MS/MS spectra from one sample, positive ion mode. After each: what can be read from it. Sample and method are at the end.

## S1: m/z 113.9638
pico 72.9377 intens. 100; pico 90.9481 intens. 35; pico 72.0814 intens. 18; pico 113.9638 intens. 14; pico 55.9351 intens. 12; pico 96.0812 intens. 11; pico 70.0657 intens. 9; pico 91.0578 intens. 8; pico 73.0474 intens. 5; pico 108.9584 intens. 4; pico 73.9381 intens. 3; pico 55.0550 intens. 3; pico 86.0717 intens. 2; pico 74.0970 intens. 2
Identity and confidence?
Reads as iron adduct ion (FeC2H4NO+). Retention 0.0 min.

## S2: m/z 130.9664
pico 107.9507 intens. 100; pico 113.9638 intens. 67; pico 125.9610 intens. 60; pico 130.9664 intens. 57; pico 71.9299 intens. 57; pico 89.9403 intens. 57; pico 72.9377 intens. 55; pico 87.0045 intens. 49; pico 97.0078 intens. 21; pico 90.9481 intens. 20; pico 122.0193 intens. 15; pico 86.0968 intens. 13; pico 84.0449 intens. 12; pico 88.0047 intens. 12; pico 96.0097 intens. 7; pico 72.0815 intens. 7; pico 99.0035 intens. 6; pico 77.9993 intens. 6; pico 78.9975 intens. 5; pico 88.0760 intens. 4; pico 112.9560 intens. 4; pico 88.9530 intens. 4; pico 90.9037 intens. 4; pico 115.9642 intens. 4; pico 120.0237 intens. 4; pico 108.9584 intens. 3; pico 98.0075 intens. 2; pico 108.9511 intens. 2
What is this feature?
Reads as iron adduct ion (FeC2H5NO2+). Retention 0.1 min.

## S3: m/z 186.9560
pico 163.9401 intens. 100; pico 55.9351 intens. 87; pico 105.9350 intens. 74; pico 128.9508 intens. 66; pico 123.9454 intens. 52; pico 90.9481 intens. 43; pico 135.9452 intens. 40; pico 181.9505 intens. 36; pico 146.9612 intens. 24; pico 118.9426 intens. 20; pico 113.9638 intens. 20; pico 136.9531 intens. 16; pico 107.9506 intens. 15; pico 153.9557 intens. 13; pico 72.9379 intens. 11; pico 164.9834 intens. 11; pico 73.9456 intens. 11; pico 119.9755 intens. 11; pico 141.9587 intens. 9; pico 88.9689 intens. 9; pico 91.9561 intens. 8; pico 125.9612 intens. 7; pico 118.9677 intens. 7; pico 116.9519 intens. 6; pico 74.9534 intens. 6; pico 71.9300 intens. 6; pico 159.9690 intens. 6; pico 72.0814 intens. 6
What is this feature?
Reads as inorganic or metal-containing ion. Retention 0.1 min.

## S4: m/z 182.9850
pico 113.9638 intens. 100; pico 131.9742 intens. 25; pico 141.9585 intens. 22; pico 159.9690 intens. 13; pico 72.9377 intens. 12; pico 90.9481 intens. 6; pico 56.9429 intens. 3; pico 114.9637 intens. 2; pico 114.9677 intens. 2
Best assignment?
Reads as inorganic or metal-containing ion. Retention 0.1 min.

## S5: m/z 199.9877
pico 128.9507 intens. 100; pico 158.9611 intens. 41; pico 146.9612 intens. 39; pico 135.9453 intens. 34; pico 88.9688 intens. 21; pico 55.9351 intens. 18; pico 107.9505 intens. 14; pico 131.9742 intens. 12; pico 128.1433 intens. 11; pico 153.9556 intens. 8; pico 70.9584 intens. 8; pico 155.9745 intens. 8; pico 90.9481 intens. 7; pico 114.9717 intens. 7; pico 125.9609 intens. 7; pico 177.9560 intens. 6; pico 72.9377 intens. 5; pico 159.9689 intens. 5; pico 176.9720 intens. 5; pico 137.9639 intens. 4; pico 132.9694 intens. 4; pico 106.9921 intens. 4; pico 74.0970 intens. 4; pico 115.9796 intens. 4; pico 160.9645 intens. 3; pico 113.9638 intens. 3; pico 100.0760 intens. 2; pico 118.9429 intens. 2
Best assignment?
Reads as inorganic or metal-containing ion. Retention 0.1 min.

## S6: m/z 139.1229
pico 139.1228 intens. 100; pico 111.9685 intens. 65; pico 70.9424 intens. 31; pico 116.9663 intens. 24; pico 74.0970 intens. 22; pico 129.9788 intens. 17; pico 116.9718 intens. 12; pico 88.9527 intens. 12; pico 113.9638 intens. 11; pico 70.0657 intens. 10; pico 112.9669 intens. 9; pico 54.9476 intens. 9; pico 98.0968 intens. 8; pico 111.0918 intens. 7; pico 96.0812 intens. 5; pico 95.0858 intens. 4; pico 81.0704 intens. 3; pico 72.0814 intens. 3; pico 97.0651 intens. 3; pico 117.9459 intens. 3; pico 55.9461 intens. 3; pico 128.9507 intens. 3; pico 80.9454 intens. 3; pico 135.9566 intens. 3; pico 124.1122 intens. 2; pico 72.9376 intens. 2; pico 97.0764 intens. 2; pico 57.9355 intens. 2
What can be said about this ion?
Tentative composition C8H15N2+. This ion alone may not settle the call. Some main peaks are unassigned, so the spectrum may be mixed. Retention 0.1 min.

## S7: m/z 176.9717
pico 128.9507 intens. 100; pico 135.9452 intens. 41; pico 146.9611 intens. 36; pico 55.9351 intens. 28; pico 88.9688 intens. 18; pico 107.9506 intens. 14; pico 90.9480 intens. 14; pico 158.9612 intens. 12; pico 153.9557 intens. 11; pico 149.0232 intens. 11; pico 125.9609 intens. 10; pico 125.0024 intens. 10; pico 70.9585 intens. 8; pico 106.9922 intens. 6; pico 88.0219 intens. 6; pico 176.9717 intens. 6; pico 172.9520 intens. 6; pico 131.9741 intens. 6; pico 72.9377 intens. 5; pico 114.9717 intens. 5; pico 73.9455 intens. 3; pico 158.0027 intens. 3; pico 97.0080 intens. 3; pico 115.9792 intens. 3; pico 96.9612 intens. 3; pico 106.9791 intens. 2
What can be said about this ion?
Reads as inorganic or metal-containing ion. Retention 0.1 min.

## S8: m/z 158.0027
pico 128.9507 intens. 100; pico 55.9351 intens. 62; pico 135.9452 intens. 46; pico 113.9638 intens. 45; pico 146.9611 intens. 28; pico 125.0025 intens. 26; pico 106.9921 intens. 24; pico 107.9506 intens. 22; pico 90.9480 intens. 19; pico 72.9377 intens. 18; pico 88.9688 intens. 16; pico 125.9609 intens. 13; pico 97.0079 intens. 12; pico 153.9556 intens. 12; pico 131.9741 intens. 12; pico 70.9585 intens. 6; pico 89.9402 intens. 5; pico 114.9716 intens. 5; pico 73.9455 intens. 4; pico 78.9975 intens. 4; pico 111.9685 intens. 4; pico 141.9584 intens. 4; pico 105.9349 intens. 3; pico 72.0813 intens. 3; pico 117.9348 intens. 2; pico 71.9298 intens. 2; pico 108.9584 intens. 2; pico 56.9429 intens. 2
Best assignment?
Reads as inorganic or metal-containing ion. Retention 0.1 min.

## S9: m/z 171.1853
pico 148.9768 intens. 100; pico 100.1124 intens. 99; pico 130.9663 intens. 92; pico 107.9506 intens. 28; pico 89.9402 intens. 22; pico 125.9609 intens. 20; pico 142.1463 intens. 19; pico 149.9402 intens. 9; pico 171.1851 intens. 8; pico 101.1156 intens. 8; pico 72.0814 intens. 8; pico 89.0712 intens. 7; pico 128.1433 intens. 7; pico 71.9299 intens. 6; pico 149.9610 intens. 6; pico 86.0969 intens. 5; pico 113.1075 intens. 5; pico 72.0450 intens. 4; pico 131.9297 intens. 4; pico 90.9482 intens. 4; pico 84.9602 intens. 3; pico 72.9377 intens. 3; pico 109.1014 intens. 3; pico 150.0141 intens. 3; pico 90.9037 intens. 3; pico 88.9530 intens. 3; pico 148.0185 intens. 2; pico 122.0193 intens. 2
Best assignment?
Composition C10H23N2+; not identified further. A better scan would help confirm this. Some main peaks are unassigned, so the spectrum may be mixed. Retention 0.1 min.

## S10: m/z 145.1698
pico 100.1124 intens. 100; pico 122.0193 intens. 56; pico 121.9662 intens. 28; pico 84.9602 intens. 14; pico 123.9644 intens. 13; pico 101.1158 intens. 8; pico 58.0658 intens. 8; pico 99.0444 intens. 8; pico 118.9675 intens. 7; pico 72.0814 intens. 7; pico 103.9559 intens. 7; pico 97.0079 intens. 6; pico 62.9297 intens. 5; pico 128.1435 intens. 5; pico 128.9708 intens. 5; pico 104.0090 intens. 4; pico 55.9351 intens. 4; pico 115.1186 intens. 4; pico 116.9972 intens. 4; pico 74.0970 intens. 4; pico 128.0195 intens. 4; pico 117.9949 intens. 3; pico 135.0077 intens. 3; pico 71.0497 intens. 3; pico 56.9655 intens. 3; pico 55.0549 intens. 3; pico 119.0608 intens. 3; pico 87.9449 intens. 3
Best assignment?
C8H21N2+; most likely C8H20N2 as [M+H]+. No structure assigned. Retention 0.1 min.

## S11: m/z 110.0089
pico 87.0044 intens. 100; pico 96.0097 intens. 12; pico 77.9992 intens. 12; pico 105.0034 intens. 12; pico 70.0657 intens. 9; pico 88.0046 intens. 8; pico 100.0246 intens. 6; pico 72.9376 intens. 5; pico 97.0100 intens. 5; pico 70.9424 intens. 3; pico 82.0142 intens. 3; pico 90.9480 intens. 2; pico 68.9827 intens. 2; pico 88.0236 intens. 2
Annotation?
Reads as magnesium adduct ion (MgC3H4NO2+). Retention 0.1 min.

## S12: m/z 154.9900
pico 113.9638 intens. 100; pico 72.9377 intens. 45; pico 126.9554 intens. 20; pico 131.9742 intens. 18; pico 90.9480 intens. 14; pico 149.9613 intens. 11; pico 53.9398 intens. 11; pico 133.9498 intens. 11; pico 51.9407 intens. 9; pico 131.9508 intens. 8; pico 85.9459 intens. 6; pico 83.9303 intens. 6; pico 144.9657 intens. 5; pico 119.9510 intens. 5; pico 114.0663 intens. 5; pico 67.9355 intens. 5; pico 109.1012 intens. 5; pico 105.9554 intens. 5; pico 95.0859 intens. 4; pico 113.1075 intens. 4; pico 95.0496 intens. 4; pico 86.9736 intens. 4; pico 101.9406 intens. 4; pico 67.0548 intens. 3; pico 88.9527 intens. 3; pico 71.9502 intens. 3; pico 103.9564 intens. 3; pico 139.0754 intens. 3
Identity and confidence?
Reads as inorganic or metal-containing ion. Retention 0.1 min.

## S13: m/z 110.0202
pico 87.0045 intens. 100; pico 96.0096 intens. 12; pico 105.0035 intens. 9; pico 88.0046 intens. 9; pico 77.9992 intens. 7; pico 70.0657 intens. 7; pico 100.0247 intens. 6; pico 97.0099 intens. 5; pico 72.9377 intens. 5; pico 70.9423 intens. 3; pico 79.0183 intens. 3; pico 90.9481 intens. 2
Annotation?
Reads as magnesium adduct ion (MgC2H4N3O+). Retention 0.1 min.

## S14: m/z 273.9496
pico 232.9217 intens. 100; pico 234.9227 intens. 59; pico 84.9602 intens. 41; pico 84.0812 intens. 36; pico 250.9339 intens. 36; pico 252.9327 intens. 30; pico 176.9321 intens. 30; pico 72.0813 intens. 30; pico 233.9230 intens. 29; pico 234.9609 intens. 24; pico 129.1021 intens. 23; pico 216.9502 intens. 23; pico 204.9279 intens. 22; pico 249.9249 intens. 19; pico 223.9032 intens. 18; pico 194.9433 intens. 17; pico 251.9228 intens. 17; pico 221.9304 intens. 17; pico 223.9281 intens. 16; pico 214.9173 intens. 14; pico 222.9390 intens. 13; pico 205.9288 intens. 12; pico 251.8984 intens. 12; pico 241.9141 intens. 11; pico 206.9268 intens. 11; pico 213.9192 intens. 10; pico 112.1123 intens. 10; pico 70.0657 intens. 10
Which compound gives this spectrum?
Reads as inorganic or metal-containing ion. Retention 0.2 min.

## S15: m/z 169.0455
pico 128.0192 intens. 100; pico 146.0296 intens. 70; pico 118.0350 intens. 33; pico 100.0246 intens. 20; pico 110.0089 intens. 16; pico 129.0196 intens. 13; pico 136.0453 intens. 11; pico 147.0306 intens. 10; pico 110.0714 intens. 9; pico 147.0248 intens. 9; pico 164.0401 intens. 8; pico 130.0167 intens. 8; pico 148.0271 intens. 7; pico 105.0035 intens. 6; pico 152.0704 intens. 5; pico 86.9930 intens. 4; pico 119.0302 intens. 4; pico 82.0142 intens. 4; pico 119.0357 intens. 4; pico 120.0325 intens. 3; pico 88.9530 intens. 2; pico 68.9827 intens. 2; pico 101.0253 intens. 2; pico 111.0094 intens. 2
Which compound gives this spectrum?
Reads as magnesium adduct ion (MgC5H9N2O3+). A better scan would help confirm this. Retention 0.2 min.

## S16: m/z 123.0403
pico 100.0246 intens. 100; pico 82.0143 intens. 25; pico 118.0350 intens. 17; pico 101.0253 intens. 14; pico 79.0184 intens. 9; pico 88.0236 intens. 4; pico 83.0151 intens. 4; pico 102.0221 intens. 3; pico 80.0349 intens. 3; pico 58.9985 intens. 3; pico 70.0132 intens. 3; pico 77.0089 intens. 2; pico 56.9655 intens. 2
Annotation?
Reads as magnesium adduct ion (MgC4H7N2O+). Retention 0.2 min.

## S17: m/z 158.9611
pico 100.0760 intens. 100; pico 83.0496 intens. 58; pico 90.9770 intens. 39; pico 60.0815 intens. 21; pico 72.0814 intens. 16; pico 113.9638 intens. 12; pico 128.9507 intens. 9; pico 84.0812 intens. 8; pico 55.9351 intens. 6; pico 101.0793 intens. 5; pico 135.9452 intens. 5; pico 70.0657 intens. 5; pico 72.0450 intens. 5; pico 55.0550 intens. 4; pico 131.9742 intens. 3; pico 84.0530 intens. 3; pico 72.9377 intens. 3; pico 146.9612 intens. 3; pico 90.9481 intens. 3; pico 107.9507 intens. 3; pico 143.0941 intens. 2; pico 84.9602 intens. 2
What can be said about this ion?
Reads as inorganic or metal-containing ion. A better scan would help confirm this. Retention 0.2 min.

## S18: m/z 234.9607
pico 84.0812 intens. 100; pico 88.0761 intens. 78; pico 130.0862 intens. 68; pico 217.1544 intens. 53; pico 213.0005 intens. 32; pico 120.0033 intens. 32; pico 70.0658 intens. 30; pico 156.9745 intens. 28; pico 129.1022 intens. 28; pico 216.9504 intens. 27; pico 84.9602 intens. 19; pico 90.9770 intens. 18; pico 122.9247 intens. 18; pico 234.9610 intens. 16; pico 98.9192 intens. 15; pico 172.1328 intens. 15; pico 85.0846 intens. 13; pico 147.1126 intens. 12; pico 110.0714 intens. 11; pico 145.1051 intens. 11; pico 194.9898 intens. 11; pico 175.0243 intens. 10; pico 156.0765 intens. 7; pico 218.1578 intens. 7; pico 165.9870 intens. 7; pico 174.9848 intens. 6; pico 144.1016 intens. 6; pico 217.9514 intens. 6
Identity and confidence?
Precursor loses H2O to 216.9504. Retention 0.2 min.

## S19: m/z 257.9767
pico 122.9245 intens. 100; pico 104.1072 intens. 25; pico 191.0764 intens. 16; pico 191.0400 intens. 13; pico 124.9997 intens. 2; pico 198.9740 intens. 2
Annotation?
Reads as inorganic or metal-containing ion. A better scan would help confirm this. Retention 0.2 min.

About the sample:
Sample origin: Homo sapiens
Mass spectrometer: Q Exactive
Study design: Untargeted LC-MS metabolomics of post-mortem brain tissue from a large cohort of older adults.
This injection: material: brain tissue
Study: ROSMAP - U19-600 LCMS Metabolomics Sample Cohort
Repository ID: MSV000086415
